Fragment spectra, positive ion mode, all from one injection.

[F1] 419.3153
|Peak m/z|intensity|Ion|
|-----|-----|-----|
|43.055|0.25|C3H7+|
|57.069|0.51|C4H9+|
|65.037|0.05||
|71.085|0.93|C5H11+|
|72.086|0.02||
|85.102|1.00|C6H13+|
|86.102|0.03||
|90.976|0.14||
|91.003|0.02||
|103.038|0.05|C4H7O3+|
|121.024|0.10||
|127.143|0.02||
|149.023|0.97|C8H5O3+|
|150.024|0.10||
|167.034|0.12|C8H7O4+|
|207.971|0.03||
|216.878|0.07||
|217.956|0.05||
|325.055|0.02||
|327.835|0.06||
|351.838|0.09||
|368.802|0.11||
|385.270|0.04||
|402.274|0.04||
|402.341|0.03||
|419.322|0.07||
ID: Ion formula probably C26H43O4+. This spectrum alone may not be enough to confirm it.

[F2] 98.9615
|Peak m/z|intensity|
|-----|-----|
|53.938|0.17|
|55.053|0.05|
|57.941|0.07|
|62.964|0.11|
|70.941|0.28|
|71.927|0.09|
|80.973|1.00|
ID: Likely inorganic or metal-containing ion.

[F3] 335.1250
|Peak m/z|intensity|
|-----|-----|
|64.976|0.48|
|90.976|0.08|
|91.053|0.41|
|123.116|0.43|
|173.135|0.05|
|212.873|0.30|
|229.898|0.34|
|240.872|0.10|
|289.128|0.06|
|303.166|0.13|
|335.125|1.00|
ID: By mass alone: 123.116 C9H15+, 91.053 C7H7+. Commonly read as 91.053 (benzyl or tropylium), though other structures fit. No formula scored well. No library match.

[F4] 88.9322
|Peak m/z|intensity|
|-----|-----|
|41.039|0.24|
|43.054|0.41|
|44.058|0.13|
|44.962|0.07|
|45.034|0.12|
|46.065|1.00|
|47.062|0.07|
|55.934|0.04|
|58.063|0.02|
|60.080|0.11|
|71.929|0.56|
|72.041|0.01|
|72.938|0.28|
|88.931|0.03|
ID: Reads as iron adduct ion (FeHO2+).

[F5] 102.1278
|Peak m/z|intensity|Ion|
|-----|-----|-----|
|41.039|0.07|C3H5+ (loss of C3H11N)|
|44.049|0.14|C2H6N+ (loss of C4H10)|
|46.065|0.61|C2H8N+ (loss of C4H8)|
|57.070|0.12|C4H9+ (loss of C2H7N)|
|58.065|1.00|C3H8N+ (loss of C3H8)|
|67.933|0.01||
|72.043|0.02||
|72.081|0.19|C4H10N+ (loss of C2H6)|
|72.936|0.03||
|73.937|0.05||
|74.096|0.37|C4H12N+ (loss of C2H4)|
|87.068|0.02||
|102.127|0.60|precursor|
ID: Likely Triethylamine, CCN(CC)CC (C6H15N, [M+H]+). Likely class: Organonitrogen compounds.
Possible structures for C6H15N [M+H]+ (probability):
- Triethylamine, CCN(CC)CC 0.80
- something else 0.20

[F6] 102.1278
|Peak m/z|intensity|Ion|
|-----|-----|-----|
|41.038|0.07|C3H5+ (loss of C3H11N)|
|44.021|0.03||
|44.050|0.15|C2H6N+ (loss of C4H10)|
|45.034|0.05||
|46.066|0.60|C2H8N+ (loss of C4H8)|
|57.070|0.06|C4H9+ (loss of C2H7N)|
|57.934|0.02||
|58.032|0.01||
|58.065|1.00|C3H8N+ (loss of C3H8)|
|59.074|0.04||
|72.081|0.17|C4H10N+ (loss of C2H6)|
|72.936|0.02||
|73.936|0.03||
|74.097|0.59|C4H12N+ (loss of C2H4)|
|102.127|0.67|precursor|
ID: Likely Triethylamine, CCN(CC)CC (C6H15N, [M+H]+). Likely class: Organonitrogen compounds.
Possible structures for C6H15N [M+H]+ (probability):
- Triethylamine, CCN(CC)CC 0.80
- something else 0.20

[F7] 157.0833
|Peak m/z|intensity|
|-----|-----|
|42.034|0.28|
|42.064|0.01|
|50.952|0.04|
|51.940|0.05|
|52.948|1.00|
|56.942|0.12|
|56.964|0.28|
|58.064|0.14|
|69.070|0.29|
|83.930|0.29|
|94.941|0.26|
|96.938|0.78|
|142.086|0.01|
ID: Likely inorganic or metal-containing ion.

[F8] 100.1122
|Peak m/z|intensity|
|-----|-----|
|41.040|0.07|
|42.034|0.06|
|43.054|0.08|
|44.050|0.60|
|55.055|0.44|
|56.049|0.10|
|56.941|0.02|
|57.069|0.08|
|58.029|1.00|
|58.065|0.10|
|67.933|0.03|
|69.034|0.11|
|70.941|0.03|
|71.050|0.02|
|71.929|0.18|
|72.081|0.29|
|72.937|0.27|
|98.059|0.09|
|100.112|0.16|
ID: Ion C6H14N+, likely [M+H]+ of C6H13N; structure open.

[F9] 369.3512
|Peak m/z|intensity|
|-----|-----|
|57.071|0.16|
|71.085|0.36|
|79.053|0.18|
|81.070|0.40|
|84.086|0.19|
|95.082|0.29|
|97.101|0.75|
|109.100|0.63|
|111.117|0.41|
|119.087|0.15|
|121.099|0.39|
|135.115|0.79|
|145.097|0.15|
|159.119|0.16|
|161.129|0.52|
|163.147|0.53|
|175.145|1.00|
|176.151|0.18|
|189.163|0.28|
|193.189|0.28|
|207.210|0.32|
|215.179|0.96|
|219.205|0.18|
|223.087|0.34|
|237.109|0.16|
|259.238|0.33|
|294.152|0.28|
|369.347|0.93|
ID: By mass alone: 163.147 C12H19+, 111.117 C8H15+, 109.100 C8H13+, 97.101 C7H13+, 81.070 C6H9+, 71.085 C5H11+. No formula scored well. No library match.

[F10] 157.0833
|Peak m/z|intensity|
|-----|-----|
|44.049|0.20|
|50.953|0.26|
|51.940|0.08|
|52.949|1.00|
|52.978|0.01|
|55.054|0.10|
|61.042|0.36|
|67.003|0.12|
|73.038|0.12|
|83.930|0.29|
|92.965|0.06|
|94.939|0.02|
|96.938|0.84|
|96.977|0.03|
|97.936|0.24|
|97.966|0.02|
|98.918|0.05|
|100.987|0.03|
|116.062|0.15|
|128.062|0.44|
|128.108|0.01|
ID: No formula scored well. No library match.

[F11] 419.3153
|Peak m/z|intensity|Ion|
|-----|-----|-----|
|43.055|0.38|C3H7+|
|57.070|1.00|C4H9+|
|71.085|0.87|C5H11+|
|79.052|0.01||
|85.101|0.65|C6H13+|
|88.048|0.04||
|90.976|0.04||
|127.146|0.01||
|149.022|0.60|C8H5O3+|
|150.025|0.10||
|168.861|0.01||
|179.895|0.05||
|221.887|0.04||
|239.076|0.02||
|250.805|0.03||
|251.044|0.05||
|260.951|0.05||
|278.844|0.03||
|355.814|0.02||
|358.294|0.03||
|368.797|0.01||
|387.279|0.03||
ID: Ion formula probably C26H43O4+. This spectrum alone may not be enough to confirm it.

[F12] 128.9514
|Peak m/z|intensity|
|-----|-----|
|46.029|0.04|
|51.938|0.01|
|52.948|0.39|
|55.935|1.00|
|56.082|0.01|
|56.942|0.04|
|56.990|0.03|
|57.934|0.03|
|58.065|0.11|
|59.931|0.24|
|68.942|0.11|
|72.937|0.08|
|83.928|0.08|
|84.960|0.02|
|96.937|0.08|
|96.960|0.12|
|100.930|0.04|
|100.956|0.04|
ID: Likely inorganic or metal-containing ion.

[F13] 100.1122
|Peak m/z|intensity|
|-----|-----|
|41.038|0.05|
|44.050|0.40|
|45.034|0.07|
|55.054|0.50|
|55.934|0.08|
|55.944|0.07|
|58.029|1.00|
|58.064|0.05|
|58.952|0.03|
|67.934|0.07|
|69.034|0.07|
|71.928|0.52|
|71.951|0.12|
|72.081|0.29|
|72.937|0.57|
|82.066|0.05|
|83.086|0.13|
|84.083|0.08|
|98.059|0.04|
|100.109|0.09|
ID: Ion C6H14N+, likely [M+H]+ of C6H13N; structure open.

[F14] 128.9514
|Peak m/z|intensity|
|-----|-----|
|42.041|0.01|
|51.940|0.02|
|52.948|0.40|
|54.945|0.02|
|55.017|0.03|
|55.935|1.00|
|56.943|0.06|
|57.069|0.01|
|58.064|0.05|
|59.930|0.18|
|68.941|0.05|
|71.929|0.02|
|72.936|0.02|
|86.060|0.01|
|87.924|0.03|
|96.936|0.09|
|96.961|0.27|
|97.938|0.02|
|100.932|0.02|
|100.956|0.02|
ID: Likely inorganic or metal-containing ion.

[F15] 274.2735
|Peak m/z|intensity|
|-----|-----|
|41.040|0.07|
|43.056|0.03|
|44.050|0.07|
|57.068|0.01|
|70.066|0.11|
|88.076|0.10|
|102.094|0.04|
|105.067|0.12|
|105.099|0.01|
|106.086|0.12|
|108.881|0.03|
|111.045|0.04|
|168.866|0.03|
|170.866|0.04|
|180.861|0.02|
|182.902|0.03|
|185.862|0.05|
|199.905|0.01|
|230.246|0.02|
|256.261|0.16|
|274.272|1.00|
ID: The ion is C16H36NO2+.

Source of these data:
Source: Homo sapiens
Acquired on: 6545 Q-TOF LC/MS
Study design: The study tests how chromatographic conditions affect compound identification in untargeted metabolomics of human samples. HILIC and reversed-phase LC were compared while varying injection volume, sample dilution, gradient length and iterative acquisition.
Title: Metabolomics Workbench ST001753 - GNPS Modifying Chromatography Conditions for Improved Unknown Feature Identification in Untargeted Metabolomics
